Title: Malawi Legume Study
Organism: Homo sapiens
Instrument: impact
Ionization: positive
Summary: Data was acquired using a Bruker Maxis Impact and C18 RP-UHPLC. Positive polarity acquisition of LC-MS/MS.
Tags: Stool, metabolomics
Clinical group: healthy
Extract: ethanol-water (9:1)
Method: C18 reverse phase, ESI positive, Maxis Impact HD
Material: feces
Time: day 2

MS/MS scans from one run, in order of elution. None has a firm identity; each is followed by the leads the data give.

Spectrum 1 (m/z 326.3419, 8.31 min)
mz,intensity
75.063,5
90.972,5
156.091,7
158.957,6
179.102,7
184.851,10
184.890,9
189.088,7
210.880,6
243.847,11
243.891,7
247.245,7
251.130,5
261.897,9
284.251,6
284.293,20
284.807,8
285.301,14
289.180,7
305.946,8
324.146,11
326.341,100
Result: Ion formula probably C21H44NO+. A better scan would help confirm this.

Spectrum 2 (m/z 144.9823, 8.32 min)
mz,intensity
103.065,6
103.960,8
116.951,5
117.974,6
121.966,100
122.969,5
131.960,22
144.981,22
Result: Likely inorganic or metal-containing ion.

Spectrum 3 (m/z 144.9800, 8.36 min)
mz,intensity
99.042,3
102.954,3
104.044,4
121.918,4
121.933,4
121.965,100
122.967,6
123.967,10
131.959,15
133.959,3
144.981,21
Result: Likely inorganic or metal-containing ion.

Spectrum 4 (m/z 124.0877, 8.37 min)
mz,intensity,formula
79.052,1,
83.060,3,C4H7N2+ (C2H3N lost)
95.999,1,
99.863,1,
124.087,100,precursor
Result: Ion formula probably C6H10N3+.

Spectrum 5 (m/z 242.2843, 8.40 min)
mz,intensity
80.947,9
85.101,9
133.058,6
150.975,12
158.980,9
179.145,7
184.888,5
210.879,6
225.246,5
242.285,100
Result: Ion formula probably C16H36N+.

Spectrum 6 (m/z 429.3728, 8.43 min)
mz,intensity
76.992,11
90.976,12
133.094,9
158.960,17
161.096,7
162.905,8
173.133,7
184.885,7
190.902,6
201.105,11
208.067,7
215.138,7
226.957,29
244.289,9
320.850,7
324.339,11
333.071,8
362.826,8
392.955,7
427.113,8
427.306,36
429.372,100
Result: Ion formula probably C29H49O2+. A better scan would help confirm this.

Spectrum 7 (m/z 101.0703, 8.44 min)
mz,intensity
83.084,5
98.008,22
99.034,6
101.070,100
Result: Ion formula probably C4H9N2O+. A better scan would help confirm this.

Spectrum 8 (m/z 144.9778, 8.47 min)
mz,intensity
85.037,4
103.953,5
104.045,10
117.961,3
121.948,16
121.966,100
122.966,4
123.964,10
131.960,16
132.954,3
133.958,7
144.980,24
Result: Likely inorganic or metal-containing ion.

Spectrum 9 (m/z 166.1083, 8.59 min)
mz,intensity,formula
81.042,7,
83.061,10,C4H7N2+ (C3H5N3 lost)
85.039,7,
120.081,21,
122.114,8,
123.078,8,
124.086,100,C6H10N3+ (CH2N2 lost)
125.089,15,
126.029,8,
142.006,11,
148.083,9,
149.023,9,
149.109,6,
Result: Ion formula probably C7H12N5+. A better scan would help confirm this.
Possible structures for C7H11N5 [M+H]+ (probability): 0.13 2-(4,6-dimethylpyrimidin-2-yl)guanidine, Cc1cc(C)nc(N=C(N)N)n1; 0.05 2-(2,6-dimethylpyrimidin-4-yl)guanidine, Cc1cc(N=C(N)N)nc(C)n1; 0.82 none of these

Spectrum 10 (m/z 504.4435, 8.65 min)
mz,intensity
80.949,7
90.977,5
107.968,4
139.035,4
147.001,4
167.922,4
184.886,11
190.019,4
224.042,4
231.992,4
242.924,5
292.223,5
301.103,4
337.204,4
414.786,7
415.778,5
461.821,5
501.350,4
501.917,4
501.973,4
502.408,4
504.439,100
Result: Ion formula C30H59NNaO3+; adduct and structure open. This ion alone may not settle the call.

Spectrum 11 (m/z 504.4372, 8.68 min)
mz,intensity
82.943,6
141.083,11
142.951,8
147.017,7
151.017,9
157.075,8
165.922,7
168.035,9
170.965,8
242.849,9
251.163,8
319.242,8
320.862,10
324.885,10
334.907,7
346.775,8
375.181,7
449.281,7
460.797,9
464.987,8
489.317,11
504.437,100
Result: Ion formula C30H59NNaO3+; adduct and structure open. This ion alone may not settle the call.

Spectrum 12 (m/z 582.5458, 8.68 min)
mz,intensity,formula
80.948,6,
177.087,5,
184.888,5,
215.109,4,
252.269,13,C17H34N+
263.957,5,
264.269,100,C18H34N+
265.272,10,
266.277,7,
282.281,13,C18H36NO+
283.281,6,
316.281,5,
516.523,7,
518.514,5,
528.529,9,
546.528,4,C36H68NO2+ (2 H2O lost)
560.333,5,
564.414,5,
564.466,8,
564.534,50,C36H70NO3+ (H2O lost)
565.535,23,
566.546,6,
Result: A weak lead: Cer 36:1;O3, C36H71NO4, [M+H]+. A better scan would help confirm this.

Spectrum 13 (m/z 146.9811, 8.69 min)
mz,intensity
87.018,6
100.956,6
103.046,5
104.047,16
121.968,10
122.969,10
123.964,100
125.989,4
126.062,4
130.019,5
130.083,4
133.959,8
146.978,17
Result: Likely inorganic or metal-containing ion.

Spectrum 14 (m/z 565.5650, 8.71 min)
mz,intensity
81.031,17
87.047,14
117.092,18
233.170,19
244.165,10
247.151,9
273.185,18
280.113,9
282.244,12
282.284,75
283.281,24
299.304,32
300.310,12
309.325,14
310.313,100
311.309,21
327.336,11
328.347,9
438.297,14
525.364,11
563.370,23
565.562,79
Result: Ion formula C36H73N2O2+; adduct and structure open. A better scan would help confirm this.

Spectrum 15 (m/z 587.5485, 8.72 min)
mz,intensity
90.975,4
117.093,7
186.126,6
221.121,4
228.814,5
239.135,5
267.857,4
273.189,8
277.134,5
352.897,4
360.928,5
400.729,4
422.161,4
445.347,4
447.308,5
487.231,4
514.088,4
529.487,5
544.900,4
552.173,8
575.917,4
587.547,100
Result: Ion formula probably C36H72N2NaO2+. This ion alone may not settle the call.

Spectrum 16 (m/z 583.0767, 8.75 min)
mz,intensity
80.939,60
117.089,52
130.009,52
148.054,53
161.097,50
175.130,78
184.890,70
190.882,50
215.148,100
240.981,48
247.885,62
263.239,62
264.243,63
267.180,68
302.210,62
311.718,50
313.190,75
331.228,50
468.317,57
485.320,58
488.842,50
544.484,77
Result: Likely inorganic or metal-containing ion. A better scan would help confirm this.

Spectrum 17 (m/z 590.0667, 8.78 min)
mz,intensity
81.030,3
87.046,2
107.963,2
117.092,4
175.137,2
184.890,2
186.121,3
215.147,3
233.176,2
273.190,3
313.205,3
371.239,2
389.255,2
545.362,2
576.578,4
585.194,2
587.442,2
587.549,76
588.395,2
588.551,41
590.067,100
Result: Likely inorganic or metal-containing ion. A better scan would help confirm this.

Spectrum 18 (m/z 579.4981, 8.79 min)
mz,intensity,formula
83.086,26,C6H11+
87.045,13,C4H7O2+
97.100,25,C7H13+
111.117,34,C8H15+
115.077,18,C6H11O2+
117.090,16,C6H13O2+
125.132,20,C9H17+
147.117,19,C11H15+
175.147,18,C13H19+
179.144,18,C12H19O+
179.182,13,
197.152,13,C12H21O2+
199.167,13,
211.166,16,
245.227,35,C18H29+
246.226,14,
263.237,100,C18H31O+
264.240,27,
281.249,68,C18H33O2+
282.253,24,
576.498,14,
577.497,13,
Result: Ion C36H67O5+, likely [M+H]+ of C36H66O5; structure open.
Possible structures for C36H66O5 [M+H]+ (probability): 0.22 CCCCCCC(O)CC=CCCCCCCCC(=O)OC(CC=CCCCCCCCC(=O)O)CCCCCC; 0.05 CCCCCC=CCC(CCCCCCCCC(=O)O)OC(CC=CCCCCC)CCCCCCCCC(=O)O; 0.05 10-[(Z)-10-hydroxyoctadec-12-enoyl]oxyoctadec-12-enoic acid, CCCCCC=CCC(O)CCCCCCCCC(=O)OC(CC=CCCCCC)CCCCCCCCC(=O)O; 0.04 CCCCCCC(CC=CCCCCCCCC(=O)O)OC(CC=CCCCCCCCC(=O)O)CCCCCC; 0.64 none of these

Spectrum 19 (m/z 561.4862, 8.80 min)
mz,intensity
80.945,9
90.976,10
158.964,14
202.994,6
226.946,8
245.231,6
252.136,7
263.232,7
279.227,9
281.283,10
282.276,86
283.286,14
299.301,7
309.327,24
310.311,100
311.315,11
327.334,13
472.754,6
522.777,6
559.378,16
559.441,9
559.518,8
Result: Ion formula probably C36H65O4+. A better scan would help confirm this. Some main peaks are unassigned, so the spectrum may be mixed.

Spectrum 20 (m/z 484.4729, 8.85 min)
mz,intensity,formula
95.086,8,C7H11+
137.128,7,
148.933,11,
158.969,9,
195.970,8,
228.227,25,
240.267,10,C16H34N+
254.286,16,C17H36N+
256.263,15,C16H34NO+
266.281,8,
266.854,10,
267.285,8,
274.272,13,C16H36NO2+
282.278,7,C18H36NO+
284.298,20,
285.298,10,
448.457,22,
449.454,7,
466.462,100,C30H60NO2+ (H2O lost)
467.467,33,
481.519,12,
484.472,60,precursor
Result: Likely the lipid Cer 30:0;O2 (C30H61NO3, [M+H]+).

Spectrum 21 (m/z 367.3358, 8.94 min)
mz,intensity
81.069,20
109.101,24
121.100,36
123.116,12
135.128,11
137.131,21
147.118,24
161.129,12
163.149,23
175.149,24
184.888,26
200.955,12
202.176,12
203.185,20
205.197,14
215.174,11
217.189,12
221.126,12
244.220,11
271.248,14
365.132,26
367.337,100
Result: Ion formula probably C27H43+. A better scan would help confirm this.

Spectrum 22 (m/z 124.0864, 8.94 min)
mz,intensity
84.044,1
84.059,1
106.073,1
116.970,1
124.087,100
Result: Ion formula C6H10N3+; adduct and structure open. A better scan would help confirm this.
